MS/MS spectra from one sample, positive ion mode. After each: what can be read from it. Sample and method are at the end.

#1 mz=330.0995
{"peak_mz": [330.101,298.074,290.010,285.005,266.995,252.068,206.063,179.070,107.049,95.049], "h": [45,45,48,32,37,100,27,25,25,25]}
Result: Likely metal adduct ion. tR 2.3 min.

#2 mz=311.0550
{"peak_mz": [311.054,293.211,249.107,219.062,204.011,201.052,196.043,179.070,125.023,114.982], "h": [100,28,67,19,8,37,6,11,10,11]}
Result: Ion formula probably C12H16NaO6S+. This ion alone may not settle the call. tR 2.4 min.

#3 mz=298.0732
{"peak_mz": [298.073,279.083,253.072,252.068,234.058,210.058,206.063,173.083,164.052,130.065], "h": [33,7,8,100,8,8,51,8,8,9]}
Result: C13H16NO5S+; most likely C13H15NO5S as [M+H]+. No structure assigned. tR 2.4 min.
Annotated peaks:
- m/z 298.073 precursor
- m/z 252.068 C12H14NO3S+ loss of CH2O2
- m/z 234.058 C12H12NO2S+ loss of CH2O2 + H2O
- m/z 210.058 C10H12NO2S+ loss of C3H4O3
- m/z 206.063 C11H12NOS+ loss of C2H4O4
- m/z 164.052 C9H10NS+ loss of C4H6O5
- m/z 130.065 C9H8N+ loss of C4H8O5S

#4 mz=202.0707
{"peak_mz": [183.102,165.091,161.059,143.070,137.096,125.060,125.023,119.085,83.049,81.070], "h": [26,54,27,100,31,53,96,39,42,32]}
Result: Ion formula probably C8H12NO5+. tR 2.4 min.
Annotated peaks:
- m/z 143.070 C7H11O3+ loss of CHNO2
- m/z 125.060 C7H9O2+ loss of CH3NO3
- m/z 125.023 C6H5O3+ loss of C2H7NO2
- m/z 83.049 C5H7O+ loss of C3H5NO4
- m/z 81.070 C6H9+ loss of C2H3NO5

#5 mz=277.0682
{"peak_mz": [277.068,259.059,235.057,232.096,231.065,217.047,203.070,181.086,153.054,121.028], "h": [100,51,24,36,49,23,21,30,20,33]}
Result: Ion formula probably C12H14NaO6+. This ion alone may not settle the call. tR 2.4 min.
Annotated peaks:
- m/z 277.068 precursor
- m/z 235.057 C10H12NaO5+ loss of C2H2O
- m/z 217.047 C10H10NaO4+ loss of C2H4O2
- m/z 203.070 C12H11O3+ loss of H3NaO3
- m/z 181.086 C10H13O3+ loss of C2HNaO3
- m/z 153.054 C8H9O3+ loss of C4H5NaO3
- m/z 121.028 C7H5O2+ loss of C5H9NaO4

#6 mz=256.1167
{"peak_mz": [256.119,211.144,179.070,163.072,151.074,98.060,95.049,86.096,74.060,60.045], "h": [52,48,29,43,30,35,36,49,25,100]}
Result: Ion formula probably C12H18NO5+. tR 2.4 min.
Annotated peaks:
- m/z 256.119 precursor
- m/z 179.070 C10H11O3+ loss of C2H7NO2
- m/z 98.060 C5H8NO+ loss of C7H10O4
- m/z 95.049 C6H7O+ loss of C6H11NO4
- m/z 86.096 C5H12N+ loss of C7H6O5
- m/z 74.060 C3H8NO+ loss of C9H10O4
- m/z 60.045 C2H6NO+ loss of C10H12O4

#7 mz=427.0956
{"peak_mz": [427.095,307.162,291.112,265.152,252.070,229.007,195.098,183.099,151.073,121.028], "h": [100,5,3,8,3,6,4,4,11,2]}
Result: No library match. No confident formula. tR 2.4 min.

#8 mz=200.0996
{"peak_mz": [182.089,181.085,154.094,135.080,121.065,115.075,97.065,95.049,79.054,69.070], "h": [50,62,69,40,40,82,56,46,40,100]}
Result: C10H15O4+; most likely C10H14O4 as [M+H]+. No structure assigned. The selected precursor is its M+1 isotope peak. tR 2.4 min.

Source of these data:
Organism: Alternaria
Instrument: Q Exactive
Extract: ethyl acetate
Method: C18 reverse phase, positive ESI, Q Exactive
Material: fungal culture extract
Time: 3 weeks
Data set: Chemical and Genetic Fungal Diversity
